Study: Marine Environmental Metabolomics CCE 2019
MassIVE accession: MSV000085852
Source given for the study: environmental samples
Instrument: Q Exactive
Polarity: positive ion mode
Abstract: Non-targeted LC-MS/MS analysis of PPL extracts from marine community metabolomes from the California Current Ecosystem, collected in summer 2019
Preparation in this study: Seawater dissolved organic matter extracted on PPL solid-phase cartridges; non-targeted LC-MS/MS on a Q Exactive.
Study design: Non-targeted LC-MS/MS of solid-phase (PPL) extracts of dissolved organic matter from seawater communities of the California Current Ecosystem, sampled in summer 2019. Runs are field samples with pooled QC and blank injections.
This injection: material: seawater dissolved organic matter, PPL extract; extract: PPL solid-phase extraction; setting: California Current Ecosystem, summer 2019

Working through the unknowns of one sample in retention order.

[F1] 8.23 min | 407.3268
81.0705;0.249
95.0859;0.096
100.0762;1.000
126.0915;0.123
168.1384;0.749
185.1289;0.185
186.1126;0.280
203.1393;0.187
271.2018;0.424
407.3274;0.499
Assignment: Ion C24H43N2O3+, likely [M+H]+ of C24H42N2O3; structure open. Confidence 0.80.
Annotated peaks: 81.0705: C6H9+; 95.0859: C7H11+; 100.0762: C5H10NO+; 126.0915: C7H12NO+; 168.1384: C10H18NO+; 185.1289: C9H17N2O2+; 186.1126: C9H16NO3+; 203.1393: C9H19N2O3+; 271.2018: C14H27N2O3+; 407.3274: C24H43N2O3+ (precursor)

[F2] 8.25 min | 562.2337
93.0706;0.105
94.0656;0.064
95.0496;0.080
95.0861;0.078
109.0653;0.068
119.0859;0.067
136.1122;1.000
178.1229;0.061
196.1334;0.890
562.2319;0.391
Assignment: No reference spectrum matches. Tentative formulas, best first: C21H40NO16+ (score 0.83, explains 88%); C34H32N3O5+ (score 0.13, explains 88%). Under C21H40NO16+: fragments: 196.1334 C11H18NO2+, 178.1229 C11H16NO+, 136.1122 C9H14N+, 119.0859 C9H11+, 109.0653 C7H9O+, 95.0861 C7H11+, 95.0496 C6H7O+, 94.0656 C6H8N+, 93.0706 C7H9+.

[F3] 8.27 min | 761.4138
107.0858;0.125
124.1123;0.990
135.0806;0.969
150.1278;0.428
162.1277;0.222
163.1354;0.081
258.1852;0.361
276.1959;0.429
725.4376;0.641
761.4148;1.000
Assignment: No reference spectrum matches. No confident formula. Neutral losses: HCl to 725.4376. Fragments with one fitting formula: 162.1277 C11H16N+, 150.1278 C10H16N+, 135.0806 C9H11O+, 124.1123 C8H14N+, 107.0858 C8H11+.

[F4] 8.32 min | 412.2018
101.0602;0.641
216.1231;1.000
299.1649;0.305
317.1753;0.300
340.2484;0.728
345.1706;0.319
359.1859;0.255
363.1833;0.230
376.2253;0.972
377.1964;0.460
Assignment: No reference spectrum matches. No confident formula. Neutral losses: HCl to 376.2253. Fragments with one fitting formula: 101.0602 C5H9O2+.

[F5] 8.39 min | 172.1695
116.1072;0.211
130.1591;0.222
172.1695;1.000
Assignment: Ion C10H22NO+, likely [M+H]+ of C10H21NO; structure open. Confidence 0.99.
Possible structures for C10H21NO [M+H]+ (probability): 0.39 N,N-Dibutylacetamide, CCCCN(CCCC)C(C)=O; 0.61 none of these
Annotated peaks: 116.1072: C6H14NO+; 130.1591: C8H20N+; 172.1695: C10H22NO+ (precursor)

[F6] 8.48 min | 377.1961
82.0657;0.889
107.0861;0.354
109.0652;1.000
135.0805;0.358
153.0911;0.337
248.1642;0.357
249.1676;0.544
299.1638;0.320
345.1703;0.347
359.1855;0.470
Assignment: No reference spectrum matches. No confident formula. Neutral losses: H2O to 359.1855, CH4O to 345.1703. Fragments with one fitting formula: 135.0805 C9H11O+, 109.0652 C7H9O+, 107.0861 C8H11+, 82.0657 C5H8N+.

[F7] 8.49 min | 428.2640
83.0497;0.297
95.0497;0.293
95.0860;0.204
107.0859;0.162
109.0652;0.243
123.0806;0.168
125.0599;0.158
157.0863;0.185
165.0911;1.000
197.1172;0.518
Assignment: Ion C22H38NO7+, likely [M+H]+ of C22H37NO7; structure open. Confidence 0.89.
Annotated peaks: 83.0497: C5H7O+; 95.0497: C6H7O+; 95.0860: C7H11+; 107.0859: C8H11+; 109.0652: C7H9O+; 123.0806: C8H11O+; 125.0599: C7H9O2+; 165.0911: C10H13O2+; 197.1172: C11H17O3+

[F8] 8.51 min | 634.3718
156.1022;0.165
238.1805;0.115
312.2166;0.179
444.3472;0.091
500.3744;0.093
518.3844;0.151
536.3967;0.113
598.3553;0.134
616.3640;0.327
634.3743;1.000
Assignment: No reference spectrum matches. Tentative formulas, best first: C38H52NO7+ (score 0.47, explains 77%). Neutral losses: H2O to 616.3640, H3PO4 to 536.3967. Fragments with one fitting formula: 156.1022 C8H14NO2+.

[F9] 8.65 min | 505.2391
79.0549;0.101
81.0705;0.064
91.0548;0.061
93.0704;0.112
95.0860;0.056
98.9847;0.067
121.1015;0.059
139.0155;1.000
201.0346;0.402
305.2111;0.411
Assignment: Best ion formula, uncertain: C25H38NaO9+. Another ion of the same compound would help confirm this. Confidence 0.61.
Annotated peaks: 79.0549: C6H7+; 81.0705: C6H9+; 91.0548: C7H7+; 93.0704: C7H9+; 95.0860: C7H11+; 121.1015: C9H13+; 305.2111: C19H29O3+

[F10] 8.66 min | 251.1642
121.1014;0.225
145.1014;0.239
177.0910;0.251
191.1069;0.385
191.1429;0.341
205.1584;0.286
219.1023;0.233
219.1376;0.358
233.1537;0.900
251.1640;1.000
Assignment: Ion C15H23O3+, likely [M+H]+ of C15H22O3; structure open. Confidence 0.85.
Annotated peaks: 121.1014: C9H13+; 177.0910: C11H13O2+; 191.1069: C12H15O2+; 191.1429: C13H19O+; 205.1584: C14H21O+; 219.1376: C14H19O2+; 233.1537: C15H21O2+; 251.1640: C15H23O3+ (precursor)

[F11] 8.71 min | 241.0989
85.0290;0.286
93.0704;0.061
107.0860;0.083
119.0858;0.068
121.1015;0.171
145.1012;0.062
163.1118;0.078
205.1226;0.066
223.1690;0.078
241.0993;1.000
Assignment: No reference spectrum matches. Tentative formulas, best first: C13H18ClO2+ (score 0.39, explains 84%); C12H18O3P+ (score 0.32, explains 74%). Neutral losses: HCl to 205.1226. Fragments with one fitting formula: 163.1118 C11H15O+, 121.1015 C9H13+, 119.0858 C9H11+, 107.0860 C8H11+, 93.0704 C7H9+, 85.0290 C4H5O2+.

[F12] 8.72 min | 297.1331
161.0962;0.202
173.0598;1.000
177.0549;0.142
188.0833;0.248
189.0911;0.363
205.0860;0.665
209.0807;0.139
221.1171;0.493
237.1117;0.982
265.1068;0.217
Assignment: Ion C15H21O6+, likely [M+H]+ of C15H20O6; structure open. Confidence 0.90.
Annotated peaks: 161.0962: C11H13O+; 177.0549: C10H9O3+; 188.0833: C12H12O2+•; 189.0911: C12H13O2+; 205.0860: C12H13O3+; 209.0807: C11H13O4+; 221.1171: C13H17O3+; 237.1117: C13H17O4+; 265.1068: C14H17O5+

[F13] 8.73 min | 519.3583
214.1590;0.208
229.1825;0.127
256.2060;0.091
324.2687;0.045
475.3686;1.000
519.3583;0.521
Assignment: Ion C33H47N2O3+, likely [M+H]+ of C33H46N2O3; structure open. Confidence 0.73.
Annotated peaks: 214.1590: C15H20N+; 229.1825: C16H23N+•; 256.2060: C18H26N+; 324.2687: C23H34N+; 475.3686: C32H47N2O+; 519.3583: C33H47N2O3+ (precursor)

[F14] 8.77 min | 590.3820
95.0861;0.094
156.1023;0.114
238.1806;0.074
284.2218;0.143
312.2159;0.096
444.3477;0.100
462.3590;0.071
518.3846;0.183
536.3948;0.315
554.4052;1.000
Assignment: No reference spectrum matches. No confident formula. Fragments with one fitting formula: 156.1023 C8H14NO2+, 95.0861 C7H11+.

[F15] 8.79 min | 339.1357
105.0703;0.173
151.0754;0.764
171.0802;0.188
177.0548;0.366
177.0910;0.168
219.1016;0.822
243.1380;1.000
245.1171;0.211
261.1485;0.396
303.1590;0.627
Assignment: Best ion formula, uncertain: C18H24ClO4+. Another ion of the same compound would help confirm this. Confidence 0.75.
Annotated peaks: 105.0703: C8H9+; 151.0754: C9H11O2+; 171.0802: C12H11O+; 177.0548: C10H9O3+; 177.0910: C11H13O2+; 219.1016: C13H15O3+; 243.1380: C16H19O2+; 245.1171: C15H17O3+; 261.1485: C16H21O3+; 303.1590: C18H23O4+

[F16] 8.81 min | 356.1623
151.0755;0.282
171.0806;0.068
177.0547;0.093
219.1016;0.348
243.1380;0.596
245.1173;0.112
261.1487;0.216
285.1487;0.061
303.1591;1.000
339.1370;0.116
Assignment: Best ion formula, uncertain: C18H27ClNO4+. Confidence 0.76.
Annotated peaks: 151.0755: C9H11O2+; 171.0806: C12H11O+; 177.0547: C10H9O3+; 219.1016: C13H15O3+; 243.1380: C16H19O2+; 245.1173: C15H17O3+; 261.1487: C16H21O3+; 339.1370: C18H24ClO4+

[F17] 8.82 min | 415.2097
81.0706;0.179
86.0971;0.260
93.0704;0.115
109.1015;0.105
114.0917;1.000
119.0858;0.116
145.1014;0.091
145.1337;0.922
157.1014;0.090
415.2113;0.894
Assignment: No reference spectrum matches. No confident formula. Fragments with one fitting formula: 145.1337 C7H17N2O+, 119.0858 C9H11+, 114.0917 C6H12NO+, 109.1015 C8H13+, 93.0704 C7H9+, 86.0971 C5H12N+. Possible markers: 86.0971 (leucine or isoleucine immonium).

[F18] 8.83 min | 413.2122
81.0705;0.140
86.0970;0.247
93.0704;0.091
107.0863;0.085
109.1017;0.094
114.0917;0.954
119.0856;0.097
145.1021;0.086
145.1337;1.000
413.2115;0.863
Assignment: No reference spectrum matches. No confident formula. Fragments with one fitting formula: 145.1337 C7H17N2O+, 119.0856 C9H11+, 114.0917 C6H12NO+, 109.1017 C8H13+, 93.0704 C7H9+, 86.0970 C5H12N+, 81.0705 C6H9+. Possible markers: 86.0970 (leucine or isoleucine immonium).

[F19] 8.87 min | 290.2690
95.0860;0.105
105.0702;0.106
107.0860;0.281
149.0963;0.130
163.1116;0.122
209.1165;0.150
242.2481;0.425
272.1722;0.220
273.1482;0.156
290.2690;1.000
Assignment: Composition C16H36NO3+; not identified further. This scan alone may not settle the call.

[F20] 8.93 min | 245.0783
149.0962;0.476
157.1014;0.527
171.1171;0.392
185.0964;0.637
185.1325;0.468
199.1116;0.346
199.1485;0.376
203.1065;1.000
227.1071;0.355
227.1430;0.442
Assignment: Best ion formula, uncertain: C12H14NaO4+.

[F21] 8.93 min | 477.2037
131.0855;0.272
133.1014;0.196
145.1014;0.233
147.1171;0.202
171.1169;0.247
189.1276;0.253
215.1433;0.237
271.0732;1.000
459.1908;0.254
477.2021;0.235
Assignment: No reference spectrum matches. Tentative formulas, best first: C30H30NaO4+ (score 0.12, explains 86%). Fragments with one fitting formula: 171.1169 C13H15+, 147.1171 C11H15+, 131.0855 C10H11+.

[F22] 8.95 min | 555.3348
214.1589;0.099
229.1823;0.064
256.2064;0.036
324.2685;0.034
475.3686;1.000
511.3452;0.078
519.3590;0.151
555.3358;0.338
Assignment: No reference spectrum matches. Tentative formulas, best first: C33H48ClN2O3+ (score 0.09, explains 96%). Neutral losses: HCl to 519.3590, HPO3 to 475.3686.

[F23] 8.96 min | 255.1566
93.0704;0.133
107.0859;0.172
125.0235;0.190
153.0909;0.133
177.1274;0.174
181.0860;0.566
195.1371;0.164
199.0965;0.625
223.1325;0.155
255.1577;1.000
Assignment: Composition C12H24NaO4+; not identified further. Another ion of the same compound would help confirm this.

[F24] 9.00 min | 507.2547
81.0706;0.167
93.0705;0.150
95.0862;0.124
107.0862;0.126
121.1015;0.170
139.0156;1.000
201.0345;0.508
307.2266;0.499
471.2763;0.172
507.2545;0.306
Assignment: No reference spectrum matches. No confident formula. Fragments with one fitting formula: 121.1015 C9H13+, 95.0862 C7H11+, 93.0705 C7H9+.

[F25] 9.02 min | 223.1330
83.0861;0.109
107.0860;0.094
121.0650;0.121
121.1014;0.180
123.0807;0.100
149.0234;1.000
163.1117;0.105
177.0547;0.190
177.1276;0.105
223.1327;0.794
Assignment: Ion C13H19O3+, likely [M+H]+ of C13H18O3; structure open.

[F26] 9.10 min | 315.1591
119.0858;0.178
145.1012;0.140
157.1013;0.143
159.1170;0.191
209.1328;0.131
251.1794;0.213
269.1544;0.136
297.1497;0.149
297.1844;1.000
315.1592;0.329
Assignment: Composition C19H23O4+; not identified further.

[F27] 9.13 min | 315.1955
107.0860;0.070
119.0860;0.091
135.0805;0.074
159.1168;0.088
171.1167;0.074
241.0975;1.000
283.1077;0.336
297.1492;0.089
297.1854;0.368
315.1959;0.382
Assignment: Composition C20H27O3+; not identified further. Some main peaks are unassigned, so the spectrum may be mixed.

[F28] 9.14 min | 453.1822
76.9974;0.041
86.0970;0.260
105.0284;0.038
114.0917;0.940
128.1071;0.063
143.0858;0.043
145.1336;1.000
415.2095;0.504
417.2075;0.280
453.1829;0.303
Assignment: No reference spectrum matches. No confident formula. Neutral losses: HCl to 417.2075. Fragments with one fitting formula: 145.1336 C7H17N2O+, 128.1071 C7H14NO+, 114.0917 C6H12NO+, 86.0970 C5H12N+. Possible markers: 86.0970 (leucine or isoleucine immonium).

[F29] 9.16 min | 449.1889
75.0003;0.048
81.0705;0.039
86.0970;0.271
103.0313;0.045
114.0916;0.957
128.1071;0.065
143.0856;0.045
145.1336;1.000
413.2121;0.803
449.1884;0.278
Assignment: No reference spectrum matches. No confident formula. Neutral losses: HCl to 413.2121. Fragments with one fitting formula: 145.1336 C7H17N2O+, 128.1071 C7H14NO+, 114.0916 C6H12NO+, 86.0970 C5H12N+. Possible markers: 86.0970 (leucine or isoleucine immonium).

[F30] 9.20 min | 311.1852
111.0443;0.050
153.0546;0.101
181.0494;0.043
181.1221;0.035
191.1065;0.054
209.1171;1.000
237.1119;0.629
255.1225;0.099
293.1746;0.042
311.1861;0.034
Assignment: Best ion formula, uncertain: C17H27O5+. Confidence 0.83.
Annotated peaks: 111.0443: C6H7O2+; 153.0546: C8H9O3+; 181.0494: C9H9O4+; 191.1065: C12H15O2+; 209.1171: C12H17O3+; 237.1119: C13H17O4+; 255.1225: C13H19O5+; 293.1746: C17H25O4+; 311.1861: C17H27O5+ (precursor)

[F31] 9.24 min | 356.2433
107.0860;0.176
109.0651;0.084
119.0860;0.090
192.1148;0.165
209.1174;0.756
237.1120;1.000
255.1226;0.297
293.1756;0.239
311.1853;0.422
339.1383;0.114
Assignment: Best ion formula, uncertain: C19H34NO5+. Confidence 0.76.
Annotated peaks: 107.0860: C8H11+; 109.0651: C7H9O+; 119.0860: C9H11+; 192.1148: C12H16O2+•; 209.1174: C12H17O3+; 255.1226: C13H19O5+; 293.1756: C17H25O4+; 311.1853: C17H27O5+

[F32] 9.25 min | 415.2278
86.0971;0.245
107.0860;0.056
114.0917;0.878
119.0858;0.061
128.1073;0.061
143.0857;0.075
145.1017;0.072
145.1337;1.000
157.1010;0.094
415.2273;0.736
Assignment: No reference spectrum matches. No confident formula. Fragments with one fitting formula: 145.1337 C7H17N2O+, 143.0857 C11H11+, 128.1073 C7H14NO+, 119.0858 C9H11+, 114.0917 C6H12NO+, 107.0860 C8H11+.

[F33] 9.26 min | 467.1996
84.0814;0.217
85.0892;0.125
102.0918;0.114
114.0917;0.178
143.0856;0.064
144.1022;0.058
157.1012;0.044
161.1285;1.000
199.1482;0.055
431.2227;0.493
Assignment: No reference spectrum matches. No confident formula. Neutral losses: HCl to 431.2227. Fragments with one fitting formula: 161.1285 C7H17N2O2+, 144.1022 C7H14NO2+, 143.0856 C11H11+, 114.0917 C6H12NO+, 102.0918 C5H12NO+, 84.0814 C5H10N+. Possible markers: 84.0814 (lysine or pipecolate immonium).

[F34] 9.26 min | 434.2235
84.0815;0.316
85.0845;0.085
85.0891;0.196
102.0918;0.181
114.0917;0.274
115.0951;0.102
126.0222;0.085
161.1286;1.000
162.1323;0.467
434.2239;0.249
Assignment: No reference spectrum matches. No confident formula. Fragments with one fitting formula: 161.1286 C7H17N2O2+, 114.0917 C6H12NO+, 102.0918 C5H12NO+.
